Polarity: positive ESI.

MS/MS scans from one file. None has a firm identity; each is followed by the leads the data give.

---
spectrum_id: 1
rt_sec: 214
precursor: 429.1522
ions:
- [64.983, 3]
- [77.083, 3]
- [96.862, 7]
- [172.862, 3]
- [215.963, 3]
- [217.047, 3, "C10H10NaO4+"]
- [232.071, 58, "C11H13NaO4+•"]
- [389.964, 3]
- [407.987, 3]
- [429.153, 100, "C21H26NaO8+ precursor"]
Interpretation: Tentative composition C21H26NaO8+.

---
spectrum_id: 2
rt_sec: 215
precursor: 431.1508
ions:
- [183.099, 2, "C8H16NaO3+"]
- [185.042, 2, "C6H10NaO5+"]
- [227.054, 2, "C8H12NaO6+"]
- [234.087, 7, "C11H15NaO4+•"]
- [245.064, 8, "C8H14NaO7+ loss of C9H14O4"]
- [271.043, 2, "C9H12NaO8+ loss of C8H16O3"]
- [289.054, 6, "C9H14NaO9+ loss of C8H14O2"]
- [345.151, 3]
- [387.164, 9, "C16H28NaO9+ loss of CO2"]
- [431.154, 100, "C17H28NaO11+ precursor"]
Interpretation: Likely formula C17H28O11 ([M+Na]+, ion C17H28NaO11+). This ion alone may not settle the call.

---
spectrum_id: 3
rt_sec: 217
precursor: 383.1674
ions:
- [96.863, 4]
- [221.115, 100, "C11H18NaO3+ loss of C6H10O5"]
- [383.169, 91, "C17H28NaO8+ precursor"]
Interpretation: Tentative composition C17H28NaO8+.

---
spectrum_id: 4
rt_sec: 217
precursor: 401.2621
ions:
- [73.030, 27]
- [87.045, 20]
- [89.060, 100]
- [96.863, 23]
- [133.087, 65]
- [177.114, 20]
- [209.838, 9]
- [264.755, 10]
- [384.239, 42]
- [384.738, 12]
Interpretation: Ranked ion formulas (unconfirmed): C18H38N2NaO6+ 0.57. If right, neutral C18H38N2O6, [M+Na]+. Under C18H38N2NaO6+: peaks explained: 384.239 C18H35NNaO6+, 177.114 C8H17O4+, 133.087 C6H13O3+, 89.060 C4H9O2+, 87.045 C4H7O2+, 73.030 C3H5O2+. Mass differences fit NH3 to 384.239.

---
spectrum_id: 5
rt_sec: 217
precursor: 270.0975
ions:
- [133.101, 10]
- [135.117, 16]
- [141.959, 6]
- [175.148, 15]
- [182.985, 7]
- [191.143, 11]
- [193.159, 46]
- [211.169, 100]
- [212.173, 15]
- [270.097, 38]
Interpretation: Composition C12H16NO6+; not identified further. This scan alone may not settle the call. Some main peaks are unassigned, so the spectrum may be mixed.

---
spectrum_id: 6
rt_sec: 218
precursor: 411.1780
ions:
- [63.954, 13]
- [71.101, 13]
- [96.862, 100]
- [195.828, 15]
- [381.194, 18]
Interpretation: Composition C19H32KO7+; not identified further. This ion alone may not settle the call.

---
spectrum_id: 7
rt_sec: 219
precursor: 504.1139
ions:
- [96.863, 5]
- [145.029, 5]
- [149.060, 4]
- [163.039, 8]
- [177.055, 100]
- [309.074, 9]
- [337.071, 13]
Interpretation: Ranked ion formulas (unconfirmed): C15H28N3O12P2+ 0.22.

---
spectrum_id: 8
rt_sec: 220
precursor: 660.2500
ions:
- [96.860, 6]
- [105.070, 6, "C8H9+"]
- [107.086, 6, "C8H11+"]
- [133.102, 34, "C10H13+"]
- [135.045, 7, "C8H7O2+"]
- [145.029, 7, "C9H5O2+"]
- [151.112, 68, "C10H15O+"]
- [163.039, 100, "C9H7O3+"]
- [295.047, 7, "C13H11O8+"]
- [301.128, 20, "C14H21O7+"]
Interpretation: Tentative composition C29H42NO16+.

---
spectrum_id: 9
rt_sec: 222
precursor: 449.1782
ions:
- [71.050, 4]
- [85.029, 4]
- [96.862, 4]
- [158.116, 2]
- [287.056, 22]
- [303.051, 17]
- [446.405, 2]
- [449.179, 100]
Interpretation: Composition C18H34KO10+; not identified further. This ion alone may not settle the call.

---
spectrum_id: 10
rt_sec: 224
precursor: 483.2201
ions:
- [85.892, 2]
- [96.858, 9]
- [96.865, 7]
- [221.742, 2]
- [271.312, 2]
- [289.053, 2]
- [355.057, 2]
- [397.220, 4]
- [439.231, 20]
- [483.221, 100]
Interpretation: Composition C22H36NaO10+; not identified further. This ion alone may not settle the call.

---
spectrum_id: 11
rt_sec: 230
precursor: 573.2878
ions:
- [84.110, 1]
- [96.864, 1]
- [110.962, 1]
- [272.242, 1]
- [304.005, 1]
- [318.129, 1]
- [335.096, 17, "C11H20NaO10+"]
- [468.333, 1]
- [573.292, 100, "C26H46NaO12+ precursor"]
Interpretation: Likely formula C26H46O12 ([M+Na]+, ion C26H46NaO12+).

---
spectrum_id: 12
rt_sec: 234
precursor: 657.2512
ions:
- [96.861, 27]
- [131.085, 8]
- [205.048, 100, "C9H10NaO4+"]
- [218.056, 16, "C10H11NaO4+•"]
- [232.072, 16, "C11H13NaO4+•"]
- [234.087, 15, "C11H15NaO4+•"]
- [247.095, 18, "C12H16NaO4+"]
- [415.137, 13, "C20H24NaO8+"]
- [429.155, 22]
- [657.252, 96, "C32H42NaO13+ precursor"]
Interpretation: Likely formula C32H42O13 ([M+Na]+, ion C32H42NaO13+).
Possible structures for C32H42O13 [M+Na]+ (probability): COc1cc(C(O)C(CO)Oc2c(OC)cc(C(O)C(CO)Oc3c(OC)cc(CCCO)cc3OC)cc2OC)ccc1O (in silico): 0.13; something else: 0.87

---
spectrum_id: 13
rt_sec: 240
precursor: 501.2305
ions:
- [96.864, 16]
- [305.086, 5, "C10H18NaO9+ loss of C12H20O2"]
- [363.091, 71, "C12H20NaO11+ loss of C10H18"]
- [365.107, 43, "C12H22NaO11+ loss of C10H16"]
- [501.232, 100, "C22H38NaO11+ precursor"]
Interpretation: Tentative composition C22H38NaO11+.

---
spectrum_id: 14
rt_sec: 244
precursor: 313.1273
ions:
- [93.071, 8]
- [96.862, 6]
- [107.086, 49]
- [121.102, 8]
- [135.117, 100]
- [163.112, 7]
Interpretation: Ranked ion formulas (unconfirmed): C15H21O7+ 0.51. If right, neutral C15H20O7, [M+H]+. Under C15H21O7+: fragment formulas: 163.112 C11H15O+, 135.117 C10H15+, 121.102 C9H13+, 107.086 C8H11+, 93.071 C7H9+.

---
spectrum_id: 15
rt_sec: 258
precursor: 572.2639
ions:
- [76.023, 50, "C2H6NS+"]
- [96.858, 18]
- [96.865, 15]
- [116.017, 18, "C4H6NOS+"]
- [162.023, 55, "C5H8NO3S+"]
- [179.049, 100]
- [233.060, 13]
- [265.181, 22, "C16H25O3+"]
- [308.091, 33, "C10H18N3O6S+"]
- [572.265, 32, "C26H42N3O9S+ precursor"]
Interpretation: Likely formula C26H41N3O9S ([M+H]+, ion C26H42N3O9S+). Likely class: Carboxylic acids and derivatives.

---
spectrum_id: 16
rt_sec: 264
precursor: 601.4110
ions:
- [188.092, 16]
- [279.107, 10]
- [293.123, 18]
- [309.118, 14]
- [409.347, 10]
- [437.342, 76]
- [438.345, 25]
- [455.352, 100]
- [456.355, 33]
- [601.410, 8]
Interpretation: Composition C36H57O7+; not identified further. This scan alone may not settle the call.

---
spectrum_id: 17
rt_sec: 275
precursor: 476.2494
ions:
- [85.030, 4, "C4H5O2+"]
- [95.087, 9, "C7H11+"]
- [96.859, 5]
- [96.864, 5]
- [97.029, 5, "C5H5O2+"]
- [107.086, 9, "C8H11+"]
- [121.102, 12, "C9H13+"]
- [135.118, 6, "C10H15+"]
- [175.149, 18, "C13H19+"]
- [177.164, 100, "C13H21+"]
Interpretation: Likely formula C22H34O10 ([M+NH4]+, ion C22H38NO10+).

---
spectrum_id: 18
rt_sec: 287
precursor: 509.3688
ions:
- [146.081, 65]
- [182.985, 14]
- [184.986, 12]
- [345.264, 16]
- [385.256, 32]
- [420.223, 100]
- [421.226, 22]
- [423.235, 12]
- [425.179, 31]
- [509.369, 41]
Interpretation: By mass alone: 146.081 C6H12NO3+.

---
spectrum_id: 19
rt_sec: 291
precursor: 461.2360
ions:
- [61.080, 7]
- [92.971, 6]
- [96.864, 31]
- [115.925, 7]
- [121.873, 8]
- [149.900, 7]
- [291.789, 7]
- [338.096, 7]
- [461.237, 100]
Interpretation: Composition C20H38NaO10+; not identified further. This ion alone may not settle the call.

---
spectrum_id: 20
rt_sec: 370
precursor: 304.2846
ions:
- [56.051, 13, "C3H6N+"]
- [57.071, 14, "C4H9+"]
- [58.066, 11, "C3H8N+"]
- [71.086, 9, "C5H11+"]
- [74.061, 16, "C3H8NO+"]
- [85.102, 5, "C6H13+"]
- [113.060, 7, "C6H9O2+ loss of C11H29NO"]
- [118.087, 5, "C5H12NO2+ loss of C12H26O"]
- [122.082, 35, "C4H12NO3+ loss of C13H26"]
- [304.285, 100, "C17H38NO3+ precursor"]
Interpretation: Tentatively N,N-bis(2-hydroxyethyl)tridecan-1-amine oxide, CCCCCCCCCCCCC[N+]([O-])(CCO)CCO or a related isomer (C17H37NO3, [M+H]+).
Possible structures for C17H37NO3 [M+H]+ (probability): N,N-bis(2-hydroxyethyl)tridecan-1-amine oxide, CCCCCCCCCCCCC[N+]([O-])(CCO)CCO: 0.50; CCCCCCCCCCCC(C)[N+]([O-])(CCO)CCO (in silico): 0.03; something else: 0.47

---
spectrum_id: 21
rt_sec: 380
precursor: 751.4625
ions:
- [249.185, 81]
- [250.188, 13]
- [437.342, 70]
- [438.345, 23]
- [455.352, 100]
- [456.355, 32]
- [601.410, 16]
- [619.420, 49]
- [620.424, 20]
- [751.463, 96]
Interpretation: Likely formula C41H66O12 ([M+H]+, ion C41H67O12+).

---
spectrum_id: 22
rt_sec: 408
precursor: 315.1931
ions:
- [96.863, 1]
- [105.034, 1, "C7H5O+"]
- [149.060, 2, "C9H9O2+ loss of C9H19NaO"]
- [315.194, 100, "C18H28NaO3+ precursor"]
Interpretation: Likely formula C18H28O3 ([M+Na]+, ion C18H28NaO3+). This ion alone may not settle the call.

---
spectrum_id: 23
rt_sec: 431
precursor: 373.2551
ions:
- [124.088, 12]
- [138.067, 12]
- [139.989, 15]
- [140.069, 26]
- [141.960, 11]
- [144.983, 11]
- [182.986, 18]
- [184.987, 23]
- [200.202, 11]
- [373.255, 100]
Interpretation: No confident match or formula.

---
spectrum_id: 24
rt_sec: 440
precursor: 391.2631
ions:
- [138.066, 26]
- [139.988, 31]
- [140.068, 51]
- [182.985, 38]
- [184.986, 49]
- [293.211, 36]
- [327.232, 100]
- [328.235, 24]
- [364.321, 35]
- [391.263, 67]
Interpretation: By mass alone: 138.066 C6H8N3O+.

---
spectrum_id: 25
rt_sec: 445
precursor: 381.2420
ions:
- [55.055, 21, "C4H7+"]
- [83.087, 23, "C6H11+"]
- [95.050, 45, "C6H7O+"]
- [95.086, 18, "C7H11+"]
- [107.086, 29, "C8H11+"]
- [113.097, 18, "C7H13O+"]
- [173.096, 25, "C12H13O+"]
- [195.117, 21, "C15H15+ loss of C10H18O3"]
- [213.128, 38, "C15H17O+ loss of C10H16O2"]
- [381.243, 100, "C25H33O3+ precursor"]
Interpretation: Tentative composition C25H33O3+.
Possible structures (probability): CC12CCC3c4ccc(OC(=O)C5CCCCC5)cc4CCC3C1CCC2=O as [M+H]+: 0.13; CC=CCCCC(=O)Oc1ccc2c(c1)CCC1C2CCC2(C)C(=O)CCC12 as [M+H]+: 0.10; CC(C)=CC1OC(C)(CCc2occc2C)C2C(=O)C3(O)C(C)CCC3C(C)C12O as [M+H-2H2O]+: 0.04; something else: 0.73

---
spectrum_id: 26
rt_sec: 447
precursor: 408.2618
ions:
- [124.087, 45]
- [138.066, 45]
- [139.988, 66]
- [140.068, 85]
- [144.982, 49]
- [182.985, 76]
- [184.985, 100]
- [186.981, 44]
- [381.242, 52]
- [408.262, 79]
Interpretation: Tentative composition C27H35O3+. The selected precursor is its M+1 isotope peak.

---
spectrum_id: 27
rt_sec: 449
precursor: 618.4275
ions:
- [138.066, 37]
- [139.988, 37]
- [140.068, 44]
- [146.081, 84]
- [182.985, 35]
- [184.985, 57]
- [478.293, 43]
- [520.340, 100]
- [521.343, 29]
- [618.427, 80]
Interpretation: By mass alone: 138.066 C6H8N3O+.

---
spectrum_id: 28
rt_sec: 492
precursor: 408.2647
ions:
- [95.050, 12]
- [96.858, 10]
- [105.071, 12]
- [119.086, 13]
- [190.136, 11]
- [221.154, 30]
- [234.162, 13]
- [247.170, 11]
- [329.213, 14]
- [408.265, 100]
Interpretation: Ranked ion formulas (unconfirmed): C25H34N3O2+ 0.68. If right, neutral C25H33N3O2, [M+H]+. Under C25H34N3O2+: fragment formulas: 247.170 C16H23O2+, 234.162 C13H20N3O+, 221.154 C14H21O2+, 190.136 C11H16N3+, 119.086 C9H11+, 105.071 C8H9+, 95.050 C6H7O+.

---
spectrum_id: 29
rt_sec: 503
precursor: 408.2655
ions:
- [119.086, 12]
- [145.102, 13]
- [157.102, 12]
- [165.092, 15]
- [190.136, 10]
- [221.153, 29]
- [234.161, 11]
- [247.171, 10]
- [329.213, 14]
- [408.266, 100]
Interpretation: Ranked ion formulas (unconfirmed): C25H34N3O2+ 0.41. By mass alone: 157.102 C12H13+, 145.102 C11H13+, 119.086 C9H11+.

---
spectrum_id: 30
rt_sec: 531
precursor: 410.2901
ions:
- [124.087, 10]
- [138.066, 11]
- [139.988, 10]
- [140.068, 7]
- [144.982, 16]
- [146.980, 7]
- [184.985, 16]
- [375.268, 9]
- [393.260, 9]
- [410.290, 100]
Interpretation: By mass alone: 138.066 C6H8N3O+, 124.087 C6H10N3+.
